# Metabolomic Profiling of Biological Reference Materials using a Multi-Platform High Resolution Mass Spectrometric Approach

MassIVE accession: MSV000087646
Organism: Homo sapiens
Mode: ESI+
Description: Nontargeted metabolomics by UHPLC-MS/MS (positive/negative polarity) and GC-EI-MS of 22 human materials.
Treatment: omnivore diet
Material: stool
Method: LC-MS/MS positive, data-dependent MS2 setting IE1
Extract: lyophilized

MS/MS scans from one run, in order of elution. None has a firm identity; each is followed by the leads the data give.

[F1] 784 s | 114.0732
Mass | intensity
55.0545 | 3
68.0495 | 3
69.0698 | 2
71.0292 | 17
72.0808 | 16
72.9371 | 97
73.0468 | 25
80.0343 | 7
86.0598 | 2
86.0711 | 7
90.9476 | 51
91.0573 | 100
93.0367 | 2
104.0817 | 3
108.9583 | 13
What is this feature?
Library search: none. No confident formula.

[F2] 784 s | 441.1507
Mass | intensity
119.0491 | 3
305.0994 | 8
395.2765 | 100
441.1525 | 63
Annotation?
Ion formula probably C22H26NaO8+. A better scan would help confirm this.

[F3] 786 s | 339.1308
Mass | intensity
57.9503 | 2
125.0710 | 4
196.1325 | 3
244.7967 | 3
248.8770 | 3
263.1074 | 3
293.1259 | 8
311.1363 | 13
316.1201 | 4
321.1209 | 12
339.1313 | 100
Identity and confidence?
Ion C17H20N2NaO4+, likely [M+Na]+ of C17H20N2O4; structure open. Likely class: Tetrapyrroles and derivatives. Another ion of the same compound would help confirm this.
Assigned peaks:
  339.1313 = C17H20N2NaO4+ precursor
  321.1209 = C17H18N2NaO3+ loss of H2O
  311.1363 = C16H20N2NaO3+ loss of CO
  293.1259 = C16H18N2NaO2+ loss of CH2O2
  196.1325 = C11H18NO2+
  125.0710 = C6H9N2O+

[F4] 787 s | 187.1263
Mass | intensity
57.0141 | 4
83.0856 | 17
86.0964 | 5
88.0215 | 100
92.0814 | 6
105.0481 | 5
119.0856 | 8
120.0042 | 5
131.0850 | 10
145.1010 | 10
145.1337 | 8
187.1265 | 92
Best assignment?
Tentatively 3-cyclohexyl-1,1-dimethylthiourea, CN(C)C(=S)NC1CCCCC1 (C9H18N2S, [M+H]+).
Assigned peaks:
  187.1265 = C9H19N2S+ precursor
  105.0481 = C3H9N2S+ loss of C6H10
  88.0215 = C3H6NS+ loss of C6H13N
  86.0964 = C5H12N+
  83.0856 = C6H11+
Structure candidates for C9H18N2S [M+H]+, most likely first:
  3-cyclohexyl-1,1-dimethylthiourea, CN(C)C(=S)NC1CCCCC1 0.53
  not listed 0.47

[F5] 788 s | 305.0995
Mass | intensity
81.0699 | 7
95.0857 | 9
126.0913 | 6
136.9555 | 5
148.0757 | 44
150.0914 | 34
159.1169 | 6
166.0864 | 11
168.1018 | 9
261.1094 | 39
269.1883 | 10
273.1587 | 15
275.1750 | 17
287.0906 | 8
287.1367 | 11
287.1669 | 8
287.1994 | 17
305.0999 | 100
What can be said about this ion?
Ion formula probably C14H18NaO6+. A better scan would help confirm this.

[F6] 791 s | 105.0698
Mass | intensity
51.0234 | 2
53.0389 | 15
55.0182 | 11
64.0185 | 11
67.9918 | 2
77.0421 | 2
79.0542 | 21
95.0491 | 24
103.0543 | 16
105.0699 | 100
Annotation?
Composition C8H9+; not identified further.

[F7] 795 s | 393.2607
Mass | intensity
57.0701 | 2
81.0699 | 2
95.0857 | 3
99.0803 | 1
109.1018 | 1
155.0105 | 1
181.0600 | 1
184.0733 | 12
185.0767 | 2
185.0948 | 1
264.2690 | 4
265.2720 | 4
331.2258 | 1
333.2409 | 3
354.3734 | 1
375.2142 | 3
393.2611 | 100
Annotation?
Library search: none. No confident formula. Mass differences fit C2H4O2 to 333.2409. Small ions: 99.0803 C6H11O+, 95.0857 C7H11+, 81.0699 C6H9+, 57.0701 C4H9+.

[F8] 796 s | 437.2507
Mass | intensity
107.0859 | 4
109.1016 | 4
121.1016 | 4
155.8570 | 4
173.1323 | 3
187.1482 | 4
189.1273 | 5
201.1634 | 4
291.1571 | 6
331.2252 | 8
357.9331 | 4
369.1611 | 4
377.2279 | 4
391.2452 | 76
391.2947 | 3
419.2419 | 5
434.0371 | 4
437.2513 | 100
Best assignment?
Ion formula probably C22H38NaO7+.
Assigned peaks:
  437.2513 = C22H38NaO7+ precursor
  391.2452 = C21H36NaO5+ loss of CH2O2
  331.2252 = C19H32NaO3+
  291.1571 = C15H24NaO4+
  201.1634 = C15H21+
  189.1273 = C13H17O+
  187.1482 = C14H19+
  173.1323 = C13H17+
  121.1016 = C9H13+
  109.1016 = C8H13+
  107.0859 = C8H11+

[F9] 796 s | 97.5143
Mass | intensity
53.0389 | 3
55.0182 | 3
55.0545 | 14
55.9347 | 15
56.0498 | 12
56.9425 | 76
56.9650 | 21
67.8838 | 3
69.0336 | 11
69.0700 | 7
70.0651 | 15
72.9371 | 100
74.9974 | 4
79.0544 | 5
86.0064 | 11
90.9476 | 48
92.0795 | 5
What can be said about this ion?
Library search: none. No confident formula.

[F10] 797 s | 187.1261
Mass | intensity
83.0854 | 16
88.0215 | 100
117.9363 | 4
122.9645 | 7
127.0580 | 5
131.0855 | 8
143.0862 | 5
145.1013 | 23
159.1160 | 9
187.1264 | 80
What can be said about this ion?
Tentatively 3-cyclohexyl-1,1-dimethylthiourea, CN(C)C(=S)NC1CCCCC1 (C9H18N2S, [M+H]+).
Assigned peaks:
  187.1264 = C9H19N2S+ precursor
  127.0580 = C7H11S+ loss of C2H8N2
  88.0215 = C3H6NS+ loss of C6H13N
  83.0854 = C6H11+
Structure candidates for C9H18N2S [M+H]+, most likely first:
  3-cyclohexyl-1,1-dimethylthiourea, CN(C)C(=S)NC1CCCCC1 0.55
  not listed 0.45

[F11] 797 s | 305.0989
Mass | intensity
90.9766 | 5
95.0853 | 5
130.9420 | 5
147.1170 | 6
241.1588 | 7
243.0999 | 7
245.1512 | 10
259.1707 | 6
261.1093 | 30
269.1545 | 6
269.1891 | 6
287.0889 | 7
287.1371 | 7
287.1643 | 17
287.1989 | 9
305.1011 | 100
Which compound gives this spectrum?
Ion formula probably C14H18NaO6+.

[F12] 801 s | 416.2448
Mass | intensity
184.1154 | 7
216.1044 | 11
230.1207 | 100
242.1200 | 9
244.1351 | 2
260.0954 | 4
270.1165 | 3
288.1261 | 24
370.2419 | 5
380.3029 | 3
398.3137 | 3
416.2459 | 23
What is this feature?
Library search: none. Ranked ion formulas (unconfirmed): C21H38NO5S+, score 0.18.

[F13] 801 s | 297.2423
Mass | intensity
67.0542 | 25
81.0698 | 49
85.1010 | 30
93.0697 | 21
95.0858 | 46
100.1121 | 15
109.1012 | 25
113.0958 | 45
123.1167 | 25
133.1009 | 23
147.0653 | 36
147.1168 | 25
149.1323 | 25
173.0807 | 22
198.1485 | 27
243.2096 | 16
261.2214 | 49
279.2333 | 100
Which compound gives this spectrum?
Composition C18H33O3+; not identified further.
Assigned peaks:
  261.2214 = C18H29O+ loss of 2 H2O
  149.1323 = C11H17+
  147.1168 = C11H15+
  133.1009 = C10H13+
  123.1167 = C9H15+
  113.0958 = C7H13O+
  109.1012 = C8H13+
  95.0858 = C7H11+
  93.0697 = C7H9+
  85.1010 = C6H13+
  81.0698 = C6H9+
  67.0542 = C5H7+

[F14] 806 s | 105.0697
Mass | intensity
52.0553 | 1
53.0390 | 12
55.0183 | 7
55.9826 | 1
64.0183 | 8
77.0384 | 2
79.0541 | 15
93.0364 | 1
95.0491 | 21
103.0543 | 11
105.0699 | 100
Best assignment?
Composition C8H9+; not identified further.

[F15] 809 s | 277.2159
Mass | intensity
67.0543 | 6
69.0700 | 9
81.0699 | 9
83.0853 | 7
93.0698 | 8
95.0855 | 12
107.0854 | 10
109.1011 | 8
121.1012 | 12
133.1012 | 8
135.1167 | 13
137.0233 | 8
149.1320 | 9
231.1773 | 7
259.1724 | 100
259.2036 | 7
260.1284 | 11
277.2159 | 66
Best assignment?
Composition C18H29O2+; not identified further.
